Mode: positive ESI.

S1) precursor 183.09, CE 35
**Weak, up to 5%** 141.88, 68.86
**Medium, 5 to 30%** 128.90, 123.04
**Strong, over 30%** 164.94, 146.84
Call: Best ion formula, uncertain: C6H15O6+. This spectrum alone may not be enough to confirm it. Observed at 5096 s.

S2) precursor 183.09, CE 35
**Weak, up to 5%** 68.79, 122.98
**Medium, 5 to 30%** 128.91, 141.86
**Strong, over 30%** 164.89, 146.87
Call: Best ion formula, uncertain: C6H15O6+. This spectrum alone may not be enough to confirm it. Observed at 5056 s.

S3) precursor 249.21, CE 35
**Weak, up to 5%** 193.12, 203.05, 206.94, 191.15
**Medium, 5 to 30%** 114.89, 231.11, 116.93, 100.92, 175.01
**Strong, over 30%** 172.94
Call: Best ion formula, uncertain: C13H29O4+. This spectrum alone may not be enough to confirm it. Observed at 5047 s.

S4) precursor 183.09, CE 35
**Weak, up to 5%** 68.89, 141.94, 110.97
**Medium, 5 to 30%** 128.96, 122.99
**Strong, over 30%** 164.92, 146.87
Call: Best ion formula, uncertain: C6H15O6+. This spectrum alone may not be enough to confirm it. Observed at 5228 s.

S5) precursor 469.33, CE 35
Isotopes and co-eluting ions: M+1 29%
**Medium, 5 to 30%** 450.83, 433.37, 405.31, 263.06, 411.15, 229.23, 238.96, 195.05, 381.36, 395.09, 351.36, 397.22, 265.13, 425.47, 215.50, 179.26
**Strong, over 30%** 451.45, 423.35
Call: Best ion formula, uncertain: C30H45O4+. This spectrum alone may not be enough to confirm it. Observed at 5263 s.

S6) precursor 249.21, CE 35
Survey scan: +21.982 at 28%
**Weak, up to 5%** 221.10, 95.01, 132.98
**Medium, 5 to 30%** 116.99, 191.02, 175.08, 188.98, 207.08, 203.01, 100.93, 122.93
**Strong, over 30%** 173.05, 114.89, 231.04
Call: Best ion formula, uncertain: C13H29O4+. This spectrum alone may not be enough to confirm it. Observed at 5253 s.

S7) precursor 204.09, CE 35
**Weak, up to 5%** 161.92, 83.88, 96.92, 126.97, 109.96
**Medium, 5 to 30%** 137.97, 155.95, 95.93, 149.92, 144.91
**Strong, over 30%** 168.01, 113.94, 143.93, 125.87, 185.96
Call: Best ion formula, uncertain: C8H14NO5+. This spectrum alone may not be enough to confirm it. Observed at 5288 s.

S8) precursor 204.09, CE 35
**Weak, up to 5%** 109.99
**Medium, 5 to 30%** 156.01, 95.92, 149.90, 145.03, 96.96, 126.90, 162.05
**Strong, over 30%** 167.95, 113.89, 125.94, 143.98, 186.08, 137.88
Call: Best ion formula, uncertain: C8H14NO5+. This spectrum alone may not be enough to confirm it. Observed at 5047 s.

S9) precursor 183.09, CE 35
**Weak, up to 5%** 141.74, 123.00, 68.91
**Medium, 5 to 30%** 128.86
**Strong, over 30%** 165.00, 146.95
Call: Best ion formula, uncertain: C6H15O6+. This spectrum alone may not be enough to confirm it. Observed at 5005 s.

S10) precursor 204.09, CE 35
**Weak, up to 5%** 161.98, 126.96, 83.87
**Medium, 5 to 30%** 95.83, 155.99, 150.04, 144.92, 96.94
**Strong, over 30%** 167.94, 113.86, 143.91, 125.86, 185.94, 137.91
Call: Best ion formula, uncertain: C8H14NO5+. This spectrum alone may not be enough to confirm it. Observed at 5229 s.

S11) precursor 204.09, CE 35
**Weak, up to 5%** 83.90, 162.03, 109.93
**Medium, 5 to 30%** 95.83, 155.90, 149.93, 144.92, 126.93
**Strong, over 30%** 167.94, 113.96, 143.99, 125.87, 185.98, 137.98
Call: Best ion formula, uncertain: C8H14NO5+. This spectrum alone may not be enough to confirm it. Observed at 5187 s.

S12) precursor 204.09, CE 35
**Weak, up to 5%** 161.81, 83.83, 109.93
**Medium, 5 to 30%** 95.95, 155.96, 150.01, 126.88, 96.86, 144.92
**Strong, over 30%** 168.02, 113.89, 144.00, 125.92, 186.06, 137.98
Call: Best ion formula, uncertain: C8H14NO5+. This spectrum alone may not be enough to confirm it. Observed at 4968 s.

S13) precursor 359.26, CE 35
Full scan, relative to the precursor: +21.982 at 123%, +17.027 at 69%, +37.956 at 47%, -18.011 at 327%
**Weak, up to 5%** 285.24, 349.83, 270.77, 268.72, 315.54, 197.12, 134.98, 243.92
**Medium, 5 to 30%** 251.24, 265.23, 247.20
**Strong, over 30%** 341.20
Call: Best ion formula, uncertain: C23H35O3+. This spectrum alone may not be enough to confirm it. Observed at 5031 s.

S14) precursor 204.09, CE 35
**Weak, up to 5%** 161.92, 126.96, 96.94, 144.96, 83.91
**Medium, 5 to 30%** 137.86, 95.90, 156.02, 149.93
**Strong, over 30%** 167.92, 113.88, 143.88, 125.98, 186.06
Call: Best ion formula, uncertain: C8H14NO5+. This spectrum alone may not be enough to confirm it. Observed at 5009 s.

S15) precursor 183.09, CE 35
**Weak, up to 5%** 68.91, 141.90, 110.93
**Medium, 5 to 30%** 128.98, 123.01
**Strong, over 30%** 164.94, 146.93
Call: Best ion formula, uncertain: C6H15O6+. This spectrum alone may not be enough to confirm it. Observed at 5277 s.

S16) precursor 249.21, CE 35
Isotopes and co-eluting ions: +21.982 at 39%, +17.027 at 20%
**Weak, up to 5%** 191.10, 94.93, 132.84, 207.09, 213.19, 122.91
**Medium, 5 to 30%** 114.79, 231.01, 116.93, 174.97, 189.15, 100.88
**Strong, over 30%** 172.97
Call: Best ion formula, uncertain: C13H29O4+. This spectrum alone may not be enough to confirm it. Observed at 5211 s.

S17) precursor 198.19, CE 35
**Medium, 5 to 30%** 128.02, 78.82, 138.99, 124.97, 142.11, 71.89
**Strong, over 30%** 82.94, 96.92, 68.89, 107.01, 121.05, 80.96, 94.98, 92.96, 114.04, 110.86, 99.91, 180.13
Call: Best ion formula, uncertain: C12H24NO+. This spectrum alone may not be enough to confirm it. Observed at 5296 s.

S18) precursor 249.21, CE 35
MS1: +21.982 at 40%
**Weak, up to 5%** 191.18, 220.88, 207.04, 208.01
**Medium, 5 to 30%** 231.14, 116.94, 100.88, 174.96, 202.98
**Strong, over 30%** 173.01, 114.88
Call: Best ion formula, uncertain: C13H29O4+. This spectrum alone may not be enough to confirm it. Observed at 5000 s.

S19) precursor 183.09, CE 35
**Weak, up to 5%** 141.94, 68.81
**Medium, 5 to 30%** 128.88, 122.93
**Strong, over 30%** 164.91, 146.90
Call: Best ion formula, uncertain: C6H15O6+. This spectrum alone may not be enough to confirm it. Observed at 5149 s.

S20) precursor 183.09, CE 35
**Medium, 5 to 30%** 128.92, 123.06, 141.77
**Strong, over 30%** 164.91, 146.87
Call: Best ion formula, uncertain: C6H15O6+. This spectrum alone may not be enough to confirm it. Observed at 5179 s.

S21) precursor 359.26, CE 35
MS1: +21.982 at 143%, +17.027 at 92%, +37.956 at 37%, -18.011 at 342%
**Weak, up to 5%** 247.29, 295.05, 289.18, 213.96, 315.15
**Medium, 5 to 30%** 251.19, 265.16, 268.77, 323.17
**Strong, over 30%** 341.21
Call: Best ion formula, uncertain: C23H35O3+. This spectrum alone may not be enough to confirm it. Observed at 5072 s.

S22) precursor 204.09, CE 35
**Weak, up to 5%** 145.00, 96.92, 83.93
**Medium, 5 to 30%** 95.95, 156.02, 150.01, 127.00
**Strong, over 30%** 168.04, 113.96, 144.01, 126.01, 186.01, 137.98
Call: Best ion formula, uncertain: C8H14NO5+. This spectrum alone may not be enough to confirm it. Observed at 5153 s.

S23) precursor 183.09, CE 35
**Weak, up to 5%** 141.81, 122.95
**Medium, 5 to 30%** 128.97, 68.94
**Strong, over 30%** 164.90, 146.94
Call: Best ion formula, uncertain: C6H15O6+. This spectrum alone may not be enough to confirm it. Observed at 4955 s.

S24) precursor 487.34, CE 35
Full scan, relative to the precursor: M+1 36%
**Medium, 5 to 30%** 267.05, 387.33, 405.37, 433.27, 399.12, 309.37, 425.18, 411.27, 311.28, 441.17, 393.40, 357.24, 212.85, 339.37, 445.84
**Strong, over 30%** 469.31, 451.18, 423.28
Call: Best ion formula, uncertain: C30H47O5+. This spectrum alone may not be enough to confirm it. Observed at 5189 s.

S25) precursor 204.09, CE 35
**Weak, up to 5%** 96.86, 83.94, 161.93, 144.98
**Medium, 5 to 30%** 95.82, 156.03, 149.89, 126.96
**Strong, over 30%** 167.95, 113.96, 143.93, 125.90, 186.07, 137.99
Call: Best ion formula, uncertain: C8H14NO5+. This spectrum alone may not be enough to confirm it. Observed at 5087 s.

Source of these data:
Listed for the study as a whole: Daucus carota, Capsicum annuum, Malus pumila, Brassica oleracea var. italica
Mass spectrometer: LTQ-FT (Thermo Fisher Scientific)
Sample: tissue: fruit; organism: Malus pumila; isolate: KDRI2022_SE62_KP001
Title: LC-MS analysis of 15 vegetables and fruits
